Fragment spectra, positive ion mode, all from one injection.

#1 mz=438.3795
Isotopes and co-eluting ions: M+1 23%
57.0707	53	C4H9+
69.0706	58	C5H9+
71.0863	75	C5H11+
80.9487	95
87.0813	45	C5H11O+
89.0604	752
90.9772	116
97.0079	129
107.0708	49	C4H11O3+
107.9673	165
128.9541	82
133.0863	999
139.9877	41
149.0235	44
149.1175	142	C7H17O3+
150.0271	87
151.0971	102	C6H15O4+
158.9646	57
164.9207	87
167.0340	56
169.1384	44
177.1126	156
184.2367	55
195.1233	91	C8H19O5+
216.9232	101
239.1493	600	C10H23O6+ (C13H29N lost)
361.4458	42
434.9718	44
Interpretation: Ion C23H52NO6+, likely [M+NH4]+ of C23H48O6; structure open. Likely class: Organooxygen compounds. Retention 9.9 min. CE 27.5.
Candidates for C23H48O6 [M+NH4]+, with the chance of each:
2-[2-[2-[2-(2-tridecoxyethoxy)ethoxy]ethoxy]ethoxy]ethanol, CCCCCCCCCCCCCOCCOCCOCCOCCOCCO: 0.13
CCCCCCCCCCCC(C)OCCOCCOCCOCCOCCO (in silico): 0.08
CCCCCCCC(CCCCC)OCCOCCOCCOCCOCCO: 0.03
none of these: 0.76

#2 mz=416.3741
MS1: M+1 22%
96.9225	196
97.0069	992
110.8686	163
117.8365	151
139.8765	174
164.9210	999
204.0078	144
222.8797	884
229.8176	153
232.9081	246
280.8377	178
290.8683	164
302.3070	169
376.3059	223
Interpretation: Ion formula probably C24H50NO4+. This scan alone may not settle the call. Some main peaks are unassigned, so the spectrum may be mixed. Retention 9.9 min. CE 27.5.

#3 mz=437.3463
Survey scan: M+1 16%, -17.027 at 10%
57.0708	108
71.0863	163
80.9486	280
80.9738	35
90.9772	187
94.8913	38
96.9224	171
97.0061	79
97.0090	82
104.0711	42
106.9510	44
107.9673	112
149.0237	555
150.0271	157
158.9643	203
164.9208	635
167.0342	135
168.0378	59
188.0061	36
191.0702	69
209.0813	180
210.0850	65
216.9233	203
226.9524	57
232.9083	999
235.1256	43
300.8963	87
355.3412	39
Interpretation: Ion formula C26H46NO4+; adduct and structure open. The selected precursor is its M+1 isotope peak. Retention 9.9 min. CE 27.5.

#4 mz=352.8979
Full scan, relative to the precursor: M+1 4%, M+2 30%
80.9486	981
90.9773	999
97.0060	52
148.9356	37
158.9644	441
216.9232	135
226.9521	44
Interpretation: Likely inorganic or metal-containing ion. Retention 9.9 min. CE 27.5.

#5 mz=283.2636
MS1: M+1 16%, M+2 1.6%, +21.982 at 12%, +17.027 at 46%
55.0551	72	C4H7+
57.0707	137	C4H9+
66.0785	107
66.0804	425
67.0550	146	C5H7+
69.0707	286	C5H9+
71.0499	73	C4H7O+
71.0863	121	C5H11+
81.0707	303	C6H9+
83.0863	217	C6H11+
85.1019	76	C6H13+ (C12H22O2 lost)
89.0605	313
95.0862	551	C7H11+ (C11H24O2 lost)
97.0066	150
97.1018	207	C7H13+ (C11H22O2 lost)
107.0861	101	C8H11+ (C10H24O2 lost)
109.1017	361	C8H13+ (C10H22O2 lost)
111.0811	70	C7H11O+ (C11H24O lost)
111.1174	82	C8H15+ (C10H20O2 lost)
121.1016	164	C9H13+ (C9H22O2 lost)
123.1173	200	C9H15+ (C9H20O2 lost)
133.0863	130
135.1172	223	C10H15+ (C8H20O2 lost)
147.9983	134
149.1328	148	C11H17+ (C7H18O2 lost)
164.9209	279
247.2423	82	C18H31+ (2 H2O lost)
283.2637	999	C18H35O2+ (precursor)
Interpretation: Ion C18H35O2+, likely [M+H]+ of C18H34O2; structure open. Retention 9.9 min. CE 27.5.

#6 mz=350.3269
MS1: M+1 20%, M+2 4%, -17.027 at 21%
57.0342	45	C3H5O+
57.0707	128	C4H9+
66.0142	321
66.0161	302
71.0863	96	C5H11+
85.1018	95	C6H13+
89.0604	612
97.0058	119
97.0091	109
107.0708	92	C4H11O3+
123.9478	47
128.9539	101
133.0863	138
149.1176	96	C7H17O3+
151.0967	999	C6H15O4+ (C13H29N lost)
164.9206	287
169.0616	56
222.8798	85
233.1386	59
237.1935	58
258.7409	52
Interpretation: Ion C19H44NO4+, likely [M+NH4]+ of C19H40O4; structure open. Likely class: Organooxygen compounds. Retention 9.9 min. CE 27.5.
Candidates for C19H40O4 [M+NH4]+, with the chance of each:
2-[2-(2-tridecoxyethoxy)ethoxy]ethanol, CCCCCCCCCCCCCOCCOCCOCCO: 0.49
2-[2-(2-tridecan-2-yloxyethoxy)ethoxy]ethanol, CCCCCCCCCCCC(C)OCCOCCOCCO: 0.05
none of these: 0.46

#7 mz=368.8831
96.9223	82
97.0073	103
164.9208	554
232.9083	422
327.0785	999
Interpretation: Likely inorganic or metal-containing ion. The spectrum may be mixed. Retention 9.9 min. CE 27.5.

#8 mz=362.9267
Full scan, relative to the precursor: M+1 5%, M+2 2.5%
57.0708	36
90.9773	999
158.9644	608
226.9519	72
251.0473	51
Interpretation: Probably not a sample metabolite as such: salt cluster ion, C5H5O10Na6+. Retention 10.0 min. CE 27.5.

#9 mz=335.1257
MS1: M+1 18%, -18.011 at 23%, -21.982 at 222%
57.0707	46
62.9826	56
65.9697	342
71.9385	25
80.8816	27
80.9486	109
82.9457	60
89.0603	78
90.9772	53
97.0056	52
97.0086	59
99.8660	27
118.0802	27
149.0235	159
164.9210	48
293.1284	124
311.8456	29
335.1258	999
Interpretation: Ion formula C19H20NaO4+; adduct and structure open. This ion alone may not settle the call. Retention 10.0 min. CE 27.5.

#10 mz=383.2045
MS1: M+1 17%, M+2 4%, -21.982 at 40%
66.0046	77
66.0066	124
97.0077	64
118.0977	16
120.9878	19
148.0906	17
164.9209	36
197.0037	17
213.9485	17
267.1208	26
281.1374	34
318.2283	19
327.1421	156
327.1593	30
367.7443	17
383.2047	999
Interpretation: [M+Na]+ of C18H32O7; probably Tributyl citrate, CCCCOC(=O)CC(O)(CC(=O)OCCCC)C(=O)OCCCC or a near isomer. Retention 10.0 min. CE 27.5.

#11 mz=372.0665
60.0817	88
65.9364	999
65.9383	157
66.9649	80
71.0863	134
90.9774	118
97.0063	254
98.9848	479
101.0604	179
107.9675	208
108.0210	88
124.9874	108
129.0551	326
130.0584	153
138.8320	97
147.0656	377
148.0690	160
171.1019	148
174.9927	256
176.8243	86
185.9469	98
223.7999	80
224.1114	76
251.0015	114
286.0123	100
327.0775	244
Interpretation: Fragments with one fitting formula: 171.1019 C9H15O3+, 147.0656 C6H11O4+, 129.0551 C6H9O3+, 101.0604 C5H9O2+. The spectrum may be mixed. Retention 10.0 min. CE 27.5.

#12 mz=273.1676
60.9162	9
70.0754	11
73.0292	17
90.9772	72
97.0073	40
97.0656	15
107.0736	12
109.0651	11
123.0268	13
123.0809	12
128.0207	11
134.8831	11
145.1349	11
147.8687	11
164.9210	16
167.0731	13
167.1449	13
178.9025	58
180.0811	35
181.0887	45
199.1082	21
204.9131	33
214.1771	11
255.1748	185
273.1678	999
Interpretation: Ion formula C12H26NaO5+; adduct and structure open. This ion alone may not settle the call. The spectrum may be mixed. Retention 10.0 min. CE 27.5.

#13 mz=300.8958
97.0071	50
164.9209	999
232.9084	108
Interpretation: Likely inorganic or metal-containing ion. The spectrum may be mixed. Retention 10.0 min. CE 27.5.

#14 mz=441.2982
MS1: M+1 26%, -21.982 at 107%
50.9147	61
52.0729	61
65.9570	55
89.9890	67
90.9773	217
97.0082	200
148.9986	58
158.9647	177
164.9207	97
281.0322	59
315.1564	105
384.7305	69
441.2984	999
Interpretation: Ion formula C26H42NaO4+; adduct and structure open. Retention 10.0 min. CE 27.5.

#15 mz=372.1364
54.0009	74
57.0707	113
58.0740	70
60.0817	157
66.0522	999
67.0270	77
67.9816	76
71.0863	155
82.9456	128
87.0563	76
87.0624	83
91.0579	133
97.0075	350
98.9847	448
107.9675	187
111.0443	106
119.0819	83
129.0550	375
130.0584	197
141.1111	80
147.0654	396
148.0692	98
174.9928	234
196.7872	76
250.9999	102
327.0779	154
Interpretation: Fragments with one fitting formula: 147.0654 C6H11O4+, 129.0550 C6H9O3+, 119.0819 C4H11N2O2+, 111.0443 C6H7O2+. The spectrum may be mixed. Retention 10.0 min. CE 27.5.

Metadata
Acquired on: Thermo Q Exactive Orbitrap
Study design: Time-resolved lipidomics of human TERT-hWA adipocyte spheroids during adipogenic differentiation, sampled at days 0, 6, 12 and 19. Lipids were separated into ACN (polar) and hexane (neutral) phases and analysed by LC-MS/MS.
Run type: blank
Method: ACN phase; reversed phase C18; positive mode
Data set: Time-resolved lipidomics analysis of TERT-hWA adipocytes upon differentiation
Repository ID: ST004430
